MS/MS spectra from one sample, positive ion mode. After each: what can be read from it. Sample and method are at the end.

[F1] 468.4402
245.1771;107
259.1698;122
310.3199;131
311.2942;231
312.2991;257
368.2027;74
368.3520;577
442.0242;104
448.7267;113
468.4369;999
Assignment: Tentative composition C29H58NO3+. (p = 0.55). RT 442 s.
Peak formulas, by exact mass: 311.2942 C20H39O2+ | 368.3520 C23H46NO2+ | 468.4369 C29H58NO3+ precursor

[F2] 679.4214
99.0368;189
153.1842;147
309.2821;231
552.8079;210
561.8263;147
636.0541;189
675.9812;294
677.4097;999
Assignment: Tentative composition C39H60NaO8+. This ion alone may not settle the call. RT 445 s.

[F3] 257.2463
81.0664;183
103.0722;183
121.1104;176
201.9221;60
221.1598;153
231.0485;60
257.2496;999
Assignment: Ion formula C16H33O2+; adduct and structure open. This scan alone may not settle the call. RT 457 s.

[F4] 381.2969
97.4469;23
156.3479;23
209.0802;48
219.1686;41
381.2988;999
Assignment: Tentative composition C21H42NaO4+. This ion alone may not settle the call. RT 469 s.

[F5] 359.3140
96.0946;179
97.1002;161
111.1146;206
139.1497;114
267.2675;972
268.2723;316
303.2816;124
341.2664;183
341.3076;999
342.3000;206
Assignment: Probably MG 18:0, C21H42O4, as [M+H]+. (p = 0.71). RT 471 s.
Peak formulas, by exact mass: 97.1002 C7H13+ | 111.1146 C8H15+ | 267.2675 C18H35O+ | 341.3076 C21H41O3+

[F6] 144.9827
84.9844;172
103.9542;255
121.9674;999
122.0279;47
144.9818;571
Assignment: Ion formula C5H2N2NaS+; adduct and structure open. Some main peaks are unassigned, so the spectrum may be mixed. RT 476 s.

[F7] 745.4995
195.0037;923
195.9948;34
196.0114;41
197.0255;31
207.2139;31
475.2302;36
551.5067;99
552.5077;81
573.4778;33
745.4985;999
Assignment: Likely formula C38H75O10P ([M+Na]+, ion C38H75NaO10P+). Likely class: Glycerophospholipids. (p = 0.88). RT 481 s.
Peak formulas, by exact mass: 551.5067 C35H67O4+ | 745.4985 C38H75NaO10P+ precursor

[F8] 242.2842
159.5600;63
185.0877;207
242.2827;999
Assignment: Ion formula C16H36N+; adduct and structure open. This scan alone may not settle the call. RT 482 s.

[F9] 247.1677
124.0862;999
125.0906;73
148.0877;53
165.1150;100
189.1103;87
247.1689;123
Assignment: Tentative composition C16H23O2+. (p = 0.54). RT 493 s.

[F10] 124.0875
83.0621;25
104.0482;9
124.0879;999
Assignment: Tentative composition C6H10N3+. This scan alone may not settle the call. RT 497 s.

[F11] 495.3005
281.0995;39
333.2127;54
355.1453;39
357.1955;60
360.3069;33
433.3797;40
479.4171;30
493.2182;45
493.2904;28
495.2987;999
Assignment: Ion formula C29H45NaO3P+; adduct and structure open. This ion alone may not settle the call. RT 507 s.

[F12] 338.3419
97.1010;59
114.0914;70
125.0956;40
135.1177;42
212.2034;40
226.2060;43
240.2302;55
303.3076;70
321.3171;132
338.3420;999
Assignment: Probably FA 22:1 amide, C22H43NO, as [M+H]+. RT 508 s.

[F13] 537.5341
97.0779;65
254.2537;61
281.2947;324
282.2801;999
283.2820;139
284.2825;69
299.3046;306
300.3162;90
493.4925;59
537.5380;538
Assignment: Tentatively N-[2-(hexadecanoylamino)ethyl]hexadecanamide, CCCCCCCCCCCCCCCC(=O)NCCNC(=O)CCCCCCCCCCCCCCC or a related isomer (C34H68N2O2, [M+H]+). Likely class: Fatty Acyls. (p = 0.68). RT 512 s.
Peak formulas, by exact mass: 281.2947 C18H37N2+ | 282.2801 C18H36NO+ | 299.3046 C18H39N2O+ | 493.4925 C33H65O2+ | 537.5380 C34H69N2O2+ precursor
Chance of each structure for C34H68N2O2 [M+H]+: N-[2-(hexadecanoylamino)ethyl]hexadecanamide, CCCCCCCCCCCCCCCC(=O)NCCNC(=O)CCCCCCCCCCCCCCC 0.68 | something else 0.32

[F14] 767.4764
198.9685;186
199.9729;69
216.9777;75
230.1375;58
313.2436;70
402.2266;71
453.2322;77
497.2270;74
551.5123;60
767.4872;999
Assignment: Tentative composition C40H73NaO10P+. This scan alone may not settle the call. RT 514 s.

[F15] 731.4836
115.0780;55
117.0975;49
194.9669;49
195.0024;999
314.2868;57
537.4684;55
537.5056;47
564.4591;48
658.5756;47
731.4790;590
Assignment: Tentative composition C37H73NaO10P+. RT 518 s.

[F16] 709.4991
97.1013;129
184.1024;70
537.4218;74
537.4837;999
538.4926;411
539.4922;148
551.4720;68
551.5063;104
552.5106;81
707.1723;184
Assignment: Likely formula C37H73O10P ([M+H]+, ion C37H74O10P+). Likely class: Glycerophospholipids. (p = 0.74). RT 521 s.
Peak formulas, by exact mass: 97.1013 C7H13+ | 537.4218 C29H62O6P+ | 537.4837 C34H65O4+ | 551.4720 C31H68O5P+ | 551.5063 C35H67O4+

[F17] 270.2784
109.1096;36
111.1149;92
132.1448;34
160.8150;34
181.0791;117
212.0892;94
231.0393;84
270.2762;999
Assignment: Tentative composition C17H36NO+. Possibly formed in the source. RT 529 s.

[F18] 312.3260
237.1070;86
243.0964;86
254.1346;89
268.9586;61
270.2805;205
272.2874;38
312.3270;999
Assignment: Tentative composition C20H42NO+. This scan alone may not settle the call. RT 533 s.

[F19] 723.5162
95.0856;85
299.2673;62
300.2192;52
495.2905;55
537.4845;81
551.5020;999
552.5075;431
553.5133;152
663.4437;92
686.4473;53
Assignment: Likely formula C38H75O10P ([M+H]+, ion C38H76O10P+). Likely class: Glycerophospholipids. (p = 0.97). RT 534 s.
Peak formulas, by exact mass: 95.0856 C7H11+ | 537.4845 C34H65O4+ | 551.5020 C35H67O4+

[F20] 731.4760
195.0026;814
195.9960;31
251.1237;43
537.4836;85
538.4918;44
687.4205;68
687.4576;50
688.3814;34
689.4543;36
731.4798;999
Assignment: Tentative composition C37H73NaO10P+. RT 550 s.
Peak formulas, by exact mass: 251.1237 C12H20NaO4+ | 687.4205 C34H65NaO10P+ | 731.4798 C37H73NaO10P+ precursor

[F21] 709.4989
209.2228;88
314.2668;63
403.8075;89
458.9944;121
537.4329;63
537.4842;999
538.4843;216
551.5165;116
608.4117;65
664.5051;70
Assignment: Likely formula C37H73O10P ([M+H]+, ion C37H74O10P+). Likely class: Glycerophospholipids. (p = 0.74). RT 553 s.
Peak formulas, by exact mass: 537.4842 C34H65O4+

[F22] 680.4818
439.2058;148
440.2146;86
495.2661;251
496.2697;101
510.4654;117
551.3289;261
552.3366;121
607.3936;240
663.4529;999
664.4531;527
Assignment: Tentative composition C42H67NO4P+. Likely class: Organic phosphoric acids and derivatives. (p = 0.86). RT 556 s.
Peak formulas, by exact mass: 439.2058 C26H32O4P+ | 495.2661 C30H40O4P+ | 510.4654 C35H60NO+ | 551.3289 C34H48O4P+ | 607.3936 C38H56O4P+ | 663.4529 C42H64O4P+ | 664.4531 C41H63NO4P+

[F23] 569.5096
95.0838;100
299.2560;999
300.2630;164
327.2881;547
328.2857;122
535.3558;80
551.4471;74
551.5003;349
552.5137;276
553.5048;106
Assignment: Tentative composition C35H69O5+. RT 557 s.
Peak formulas, by exact mass: 95.0838 C7H11+ | 299.2560 C18H35O3+ | 327.2881 C20H39O3+ | 551.5003 C35H67O4+

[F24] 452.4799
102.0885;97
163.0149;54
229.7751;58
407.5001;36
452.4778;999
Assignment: Tentative composition C30H62NO+. This scan alone may not settle the call. RT 559 s.

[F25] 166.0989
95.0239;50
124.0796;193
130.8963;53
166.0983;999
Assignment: Tentative composition C8H12N3O+. This scan alone may not settle the call. RT 565 s.

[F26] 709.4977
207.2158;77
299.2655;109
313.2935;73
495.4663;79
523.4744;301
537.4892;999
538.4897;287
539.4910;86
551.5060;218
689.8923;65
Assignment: Likely formula C37H73O10P ([M+H]+, ion C37H74O10P+). Likely class: Glycerophospholipids. (p = 0.74). RT 577 s.
Peak formulas, by exact mass: 523.4744 C33H63O4+ | 537.4892 C34H65O4+ | 551.5060 C35H67O4+

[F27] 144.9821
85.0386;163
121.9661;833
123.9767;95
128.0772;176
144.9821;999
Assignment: Tentative composition C5H2N2NaS+. This scan alone may not settle the call. Some main peaks are unassigned, so the spectrum may be mixed. RT 582 s.

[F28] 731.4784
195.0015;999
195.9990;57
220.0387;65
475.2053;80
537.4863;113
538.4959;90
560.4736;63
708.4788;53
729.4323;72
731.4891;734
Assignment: Tentative composition C37H73NaO10P+. RT 584 s.
Peak formulas, by exact mass: 195.0015 C3H9NaO6P+ | 475.2053 C20H37NaO9P+ | 731.4891 C37H73NaO10P+ precursor

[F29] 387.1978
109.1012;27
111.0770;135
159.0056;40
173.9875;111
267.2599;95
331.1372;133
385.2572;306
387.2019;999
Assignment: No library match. No confident formula. Neutral losses: C4H8 to 331.1372. Low-mass fragments fit 109.1012 C8H13+. RT 589 s.

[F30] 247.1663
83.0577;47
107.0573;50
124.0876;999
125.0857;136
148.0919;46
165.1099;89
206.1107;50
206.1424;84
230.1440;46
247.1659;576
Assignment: Tentative composition C12H19N6+. This scan alone may not settle the call. (p = 0.90). RT 594 s.
Peak formulas, by exact mass: 124.0876 C6H10N3+ | 247.1659 C12H19N6+ precursor

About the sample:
Sample origin: Staphylococcus aureus
Mass spectrometer: maXis
Extract: ethyl acetate/methanol 50/50, SPE Oasis HLB
Material: bacterial isolate extract
Clinical group: atopic dermatitis
Data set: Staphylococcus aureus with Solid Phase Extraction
